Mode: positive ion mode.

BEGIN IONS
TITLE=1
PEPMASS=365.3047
67.0545 11 C5H7+
69.0701 11 C5H9+
81.0700 18 C6H9+
83.0857 13 C6H11+
95.0856 20 C7H11+
97.1014 10 C7H13+
109.1013 14 C8H13+
123.1171 5 C9H15+
135.1168 4 C10H15+
365.3053 100 C23H41O3+ (precursor)
END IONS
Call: Ion formula probably C23H41O3+. May be an in-source fragment. Estimated probability 0.74.

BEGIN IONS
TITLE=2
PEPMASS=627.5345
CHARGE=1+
57.0702 16 C4H9+
71.0857 18 C5H11+
81.0700 24 C6H9+
85.1012 17 C6H13+
91.0543 18 C7H7+
95.0854 30 C7H11+
97.1012 14 C7H13+
339.2882 15 C21H39O3+
341.3047 100 C21H41O3+
627.5349 51 C41H71O4+ (precursor)
END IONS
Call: Ion formula probably C41H71O4+.

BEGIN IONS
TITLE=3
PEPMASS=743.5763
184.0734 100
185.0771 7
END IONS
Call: Tentatively the lipid PC O-34:3 (C42H80NO7P, [M+H]+). What was isolated is the M+1 isotope of that ion. Estimated probability 0.66.

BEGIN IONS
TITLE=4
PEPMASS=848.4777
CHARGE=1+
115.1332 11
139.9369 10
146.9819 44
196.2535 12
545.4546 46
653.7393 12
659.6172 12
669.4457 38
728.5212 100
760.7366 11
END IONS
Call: No annotation.

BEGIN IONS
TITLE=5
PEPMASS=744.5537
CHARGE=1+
86.0965 2
184.0733 100 C5H15NO4P+
744.5567 2 C41H79NO8P+ (precursor)
END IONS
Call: Ion C41H79NO8P+, likely [M+H]+ of C41H78NO8P; structure open. Class: Glycerophospholipids. This scan alone may not settle the call. Estimated probability 0.82.

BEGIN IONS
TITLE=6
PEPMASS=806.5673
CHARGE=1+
86.0964 2
184.0734 100 C5H15NO4P+
806.5694 2 C46H81NO8P+ (precursor)
END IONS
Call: Ion C46H81NO8P+, likely [M+H]+ of C46H80NO8P; structure open. Class: Glycerophospholipids. Estimated probability 0.88.

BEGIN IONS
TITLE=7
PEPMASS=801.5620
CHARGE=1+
69.0700 2
81.0699 2
83.0856 2
109.1017 2
121.1011 3
184.0736 17 C9H12O4+•
265.2534 3
339.2892 100 C21H39O3+
365.3046 84 C23H41O3+
END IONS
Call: Ion formula probably C44H82O10P+. Estimated probability 0.60.

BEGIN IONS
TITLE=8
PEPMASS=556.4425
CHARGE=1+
89.0597 58 C4H9O2+
111.9180 10
131.9289 9
133.0860 100 C6H13O3+
177.1126 52 C8H17O4+
371.2287 74 C16H35O9+
386.7069 10
423.4086 11
524.9482 9
538.5729 47
END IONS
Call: Likely Octaethylene glycol monododecyl ether, CCCCCCCCCCCCOCCOCCOCCOCCOCCOCCOCCOCCO or a close isomer (C28H58O9, [M+NH4]+). Class: Organooxygen compounds. Estimated probability 0.73.
Possible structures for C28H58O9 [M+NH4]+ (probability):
Octaethylene glycol monododecyl ether, CCCCCCCCCCCCOCCOCCOCCOCCOCCOCCOCCOCCO (73%)
none of these (27%)

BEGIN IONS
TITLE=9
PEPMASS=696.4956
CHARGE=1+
84.1064 18
286.8102 19
361.2735 100 C23H37O3+
413.1271 20
END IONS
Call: Ion formula probably C39H71NO7P+. Estimated probability 0.81.

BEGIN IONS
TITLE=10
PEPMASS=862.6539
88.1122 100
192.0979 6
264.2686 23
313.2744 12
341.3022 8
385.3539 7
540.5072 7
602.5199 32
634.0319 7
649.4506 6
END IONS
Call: By mass alone: 88.1122 C5H14N+.

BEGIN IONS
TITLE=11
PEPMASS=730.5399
184.0734 100 C5H15NO4P+
185.0769 9
END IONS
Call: Composition C40H77NO8P+; not identified further. Class: Glycerophospholipids. Estimated probability 0.99.

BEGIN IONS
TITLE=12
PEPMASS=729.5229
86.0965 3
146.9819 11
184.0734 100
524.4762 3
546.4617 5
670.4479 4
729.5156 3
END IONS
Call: Composition C38H76NNaO8P+; not identified further. Class: Glycerophospholipids. What was isolated is the M+1 isotope of that ion. Estimated probability 0.91.

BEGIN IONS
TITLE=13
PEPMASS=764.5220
184.0734 100 C5H15NO4P+
623.5048 11 C41H67O4+
END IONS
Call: Ion formula probably C43H75NO8P+. Class: Glycerophospholipids. Estimated probability 0.82.

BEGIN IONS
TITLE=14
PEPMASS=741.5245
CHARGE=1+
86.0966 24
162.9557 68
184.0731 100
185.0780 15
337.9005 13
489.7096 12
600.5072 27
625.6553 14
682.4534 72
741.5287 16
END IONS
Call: Losses from the precursor: C2H8NO4P to 600.5072. By mass alone: 86.0966 C5H12N+.

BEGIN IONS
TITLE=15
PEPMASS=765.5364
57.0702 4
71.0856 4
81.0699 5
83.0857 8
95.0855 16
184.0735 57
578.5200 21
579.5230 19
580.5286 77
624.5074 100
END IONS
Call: By mass alone: 95.0855 C7H11+, 83.0857 C6H11+, 81.0699 C6H9+.

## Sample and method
Organism: Homo sapiens
MS platform: Thermo Q Exactive Orbitrap
Study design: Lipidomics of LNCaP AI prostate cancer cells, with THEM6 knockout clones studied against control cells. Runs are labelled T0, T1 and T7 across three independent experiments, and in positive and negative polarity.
Strain: LNCaP AI
Extract: butanol-methanol (1:1)
Material: LNCaP AI cells
Method: positive polarity, reversed-phase C18
This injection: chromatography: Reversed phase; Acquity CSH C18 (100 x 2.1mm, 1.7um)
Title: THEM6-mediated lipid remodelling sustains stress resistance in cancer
